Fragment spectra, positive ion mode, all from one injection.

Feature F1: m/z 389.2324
strong (>30%): 149.0235 [C8H5O3+]
medium (5-30%): 57.0704 [C4H9+] 71.0858 [C5H11+] 93.0700 [C7H9+] 95.0857 [C7H11+] 167.0341 [C8H7O4+] 183.1172 [C14H15+] 209.1328 [C16H17+] 301.2169 [C20H29O2+ (C3H4O3 lost)] 319.2271 [C20H31O3+ (C3H2O2 lost)]
Annotation: Ion formula probably C23H33O5+. RT = 243 s

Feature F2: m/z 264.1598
strong (>30%): 122.0715 134.0968 [C9H12N+] 144.0481 183.1020 [C10H15O3+ (C5H7N lost)] 264.1595 [precursor]
medium (5-30%): 93.0700 [C7H9+] 123.0808 [C8H11O+] 146.0967 [C10H12N+] 165.0914 [C10H13O2+ (C5H9NO lost)] 246.1494 [C15H20NO2+ (H2O lost)]
Annotation: Ion C15H22NO3+, likely [M+H]+ of C15H21NO3; structure open. RT = 252 s

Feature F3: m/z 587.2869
strong (>30%): 299.1393 [C17H19N2O3+]
medium (5-30%): 81.0700 [C6H9+] 99.0443 [C5H7O2+] 123.0804 [C8H11O+] 155.0704 [C8H11O3+] 206.9007 300.1422 358.7278 499.8347 587.2856 [precursor]
Annotation: Ion formula probably C33H39N4O6+. Likely class: Tetrapyrroles and derivatives. RT = 251 s.
Candidates for C33H38N4O6 [M+H]+, with the chance of each: C=CC1=C(C)C(=Cc2[nH]c(Cc3[nH]c(CC4NC(=O)C(C)=C4C=C)c(C)c3CCOC=O)c(CCC(=O)O)c2C)NC1=O, p=5%; C=Cc1c(CC2=NC(=O)C(CCC(=O)O)=C2C)[nH]c(Cc2[nH]c(CC3=NC(=O)C(CCC(=O)O)=C3C)c(C)c2CC)c1C, p=3%; C=CC1=C(C)C(=Cc2[nH]c(Cc3[nH]c(C=C4NC(=O)C(C)C4=CC)c(C)c3CCC(=O)O)c(CCC(=O)O)c2C)NC1=O, p=3%; other, p=89%

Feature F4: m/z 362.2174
strong (>30%): 90.9767 158.9643
medium (5-30%): 69.0703 [C5H9+] 81.0701 [C6H9+] 93.0701 [C7H9+] 95.0856 [C7H11+] 97.0649 [C6H9O+] 99.0441 [C5H7O2+] 101.0598 [C5H9O2+] 121.1013 [C9H13+]
Annotation: Ion C17H32NO7+, likely [M+NH4]+ of C17H28O7; structure open. RT = 280 s

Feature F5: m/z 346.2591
strong (>30%): 95.0856 [C7H11+] 109.1014 [C8H13+] 275.2006 [C18H27O2+ (H9NO3 lost)] 293.2112 [C18H29O3+ (2 H2O + NH3 lost)]
medium (5-30%): 67.0546 [C5H7+] 81.0700 [C6H9+] 121.1014 [C9H13+] 173.1175 [C9H17O3+] 294.2148 311.2218 [C18H31O4+ (H2O + NH3 lost)]
Annotation: A weak lead: FA 18:2;O3, C18H32O5, [M+NH4]+. RT = 271 s

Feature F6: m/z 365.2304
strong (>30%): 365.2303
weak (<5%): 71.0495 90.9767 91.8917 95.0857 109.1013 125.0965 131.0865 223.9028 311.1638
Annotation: Ion formula probably C19H34NaO5+. This ion alone may not settle the call. RT = 249 s

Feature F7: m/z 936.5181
strong (>30%): 85.0286 [C4H5O2+] 127.0392 [C6H7O3+] 145.0498 [C6H9O4+] 163.0602 [C6H11O5+] 271.2058 [C19H27O+] 433.3313 [C27H45O4+]
medium (5-30%): 91.0390 [C3H7O3+] 97.0285 [C5H5O2+] 253.1955 [C19H25+] 289.2166 [C19H29O2+]
Annotation: [M+NH4]+ of C45H74O19; a weak lead is CC1CCC2(OC1)OC1CC3C4CCC5CC(OC6OC(CO)C(OC7OC(CO)C(O)C(O)C7OC7OC(CO)C(O)C(O)C7O)C(O)C6O)C(O)CC5(C)C4CCC3(C)C1C2C or something close to it. Likely class: Steroids and steroid derivatives. RT = 264 s

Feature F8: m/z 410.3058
strong (>30%): 410.3057 [precursor]
medium (5-30%): 81.0701 [C6H9+] 229.1956 [C17H25+] 355.2630 [C24H35O2+ (C3H5N lost)] 356.2665
weak (<5%): 91.8922 107.0855 [C8H11+] 116.0707 [C5H10NO2+] 133.1013 [C10H13+] 373.2738
Annotation: Ion formula probably C27H40NO2+. RT = 262 s

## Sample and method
Organism or sample type: Homo sapiens
Acquired on: Q Exactive
Study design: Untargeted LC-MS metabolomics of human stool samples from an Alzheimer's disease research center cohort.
Material: stool
Study: U19 Stanford ADRC Samples
